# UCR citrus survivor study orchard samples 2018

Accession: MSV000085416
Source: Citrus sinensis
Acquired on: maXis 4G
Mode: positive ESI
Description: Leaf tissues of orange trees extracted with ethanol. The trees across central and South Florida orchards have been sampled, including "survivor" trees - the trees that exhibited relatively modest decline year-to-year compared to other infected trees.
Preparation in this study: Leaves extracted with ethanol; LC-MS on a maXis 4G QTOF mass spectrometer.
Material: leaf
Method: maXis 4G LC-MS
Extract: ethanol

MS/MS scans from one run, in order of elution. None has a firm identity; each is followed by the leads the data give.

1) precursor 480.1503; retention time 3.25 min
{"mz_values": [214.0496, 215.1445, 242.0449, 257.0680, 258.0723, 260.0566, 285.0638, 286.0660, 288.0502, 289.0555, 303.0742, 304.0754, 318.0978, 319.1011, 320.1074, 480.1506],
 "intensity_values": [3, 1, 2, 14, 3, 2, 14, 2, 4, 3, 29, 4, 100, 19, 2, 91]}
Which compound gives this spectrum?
Likely formula C22H25NO11 ([M+H]+, ion C22H26NO11+). Class: Quinolines and derivatives.
Fragment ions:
  257.0680 = C14H11NO4+•
  285.0638 = C15H11NO5+•
  288.0502 = C14H10NO6+
  303.0742 = C15H13NO6+•
  318.0978 = C16H16NO6+
  480.1506 = precursor

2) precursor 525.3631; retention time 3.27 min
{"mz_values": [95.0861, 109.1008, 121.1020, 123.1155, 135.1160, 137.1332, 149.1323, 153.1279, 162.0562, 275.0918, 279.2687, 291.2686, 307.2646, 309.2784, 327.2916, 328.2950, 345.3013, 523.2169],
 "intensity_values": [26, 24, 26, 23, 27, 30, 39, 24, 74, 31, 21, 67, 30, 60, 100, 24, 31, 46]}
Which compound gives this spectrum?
Likely formula C26H52O10 ([M+H]+, ion C26H53O10+).

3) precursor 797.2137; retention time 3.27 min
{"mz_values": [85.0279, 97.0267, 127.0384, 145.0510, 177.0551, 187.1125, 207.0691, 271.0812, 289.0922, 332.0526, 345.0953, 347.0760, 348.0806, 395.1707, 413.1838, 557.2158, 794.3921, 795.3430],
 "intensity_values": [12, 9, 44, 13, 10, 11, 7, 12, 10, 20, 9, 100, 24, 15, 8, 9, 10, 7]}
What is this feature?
Best ion formula, uncertain: C35H41O21+. Class: Flavonoids.
Fragment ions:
  85.0279 = C4H5O2+
  127.0384 = C6H7O3+
  177.0551 = C10H9O3+
  187.1125 = C13H15O+
  271.0812 = C12H15O7+
  289.0922 = C12H17O8+
  332.0526 = C16H12O8+•
  347.0760 = C17H15O8+
  395.1707 = C20H27O8+

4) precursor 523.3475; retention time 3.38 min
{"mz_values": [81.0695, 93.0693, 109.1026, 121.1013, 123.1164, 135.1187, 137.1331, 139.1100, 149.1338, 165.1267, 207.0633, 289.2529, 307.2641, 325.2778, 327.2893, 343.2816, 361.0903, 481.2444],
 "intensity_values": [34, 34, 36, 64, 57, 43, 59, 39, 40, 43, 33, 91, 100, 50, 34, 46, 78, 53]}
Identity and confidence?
Best ion formula, uncertain: C26H51O10+.

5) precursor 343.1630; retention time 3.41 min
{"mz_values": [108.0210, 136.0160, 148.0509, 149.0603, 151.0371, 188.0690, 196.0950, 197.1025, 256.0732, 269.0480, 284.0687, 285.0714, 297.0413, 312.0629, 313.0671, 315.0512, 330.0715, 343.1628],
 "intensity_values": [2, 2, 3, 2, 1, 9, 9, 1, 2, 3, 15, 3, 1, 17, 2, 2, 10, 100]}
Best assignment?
Best ion formula, uncertain: C17H24N2NaO4+. A better scan would help confirm this.

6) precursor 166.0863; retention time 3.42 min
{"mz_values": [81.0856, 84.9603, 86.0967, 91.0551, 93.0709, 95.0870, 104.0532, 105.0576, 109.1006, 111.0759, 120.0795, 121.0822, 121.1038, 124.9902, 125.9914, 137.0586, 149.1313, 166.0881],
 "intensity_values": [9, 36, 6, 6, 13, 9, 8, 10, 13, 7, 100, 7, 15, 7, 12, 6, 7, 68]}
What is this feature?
Small ions: 86.0967 C5H12N+.

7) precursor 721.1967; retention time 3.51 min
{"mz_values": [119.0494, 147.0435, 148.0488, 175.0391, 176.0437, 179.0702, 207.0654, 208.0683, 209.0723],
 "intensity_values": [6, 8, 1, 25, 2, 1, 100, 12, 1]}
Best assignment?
Best ion formula, uncertain: C33H37O18+.
Fragment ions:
  119.0494 = C8H7O+
  147.0435 = C9H7O2+
  175.0391 = C10H7O3+
  207.0654 = C11H11O4+

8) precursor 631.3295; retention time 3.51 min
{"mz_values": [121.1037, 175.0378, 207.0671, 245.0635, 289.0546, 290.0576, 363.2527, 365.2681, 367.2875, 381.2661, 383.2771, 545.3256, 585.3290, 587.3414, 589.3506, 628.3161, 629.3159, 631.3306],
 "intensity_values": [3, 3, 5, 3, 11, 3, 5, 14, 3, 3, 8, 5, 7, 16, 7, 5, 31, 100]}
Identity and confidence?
Likely formula C29H52O13 ([M+Na]+, ion C29H52NaO13+).
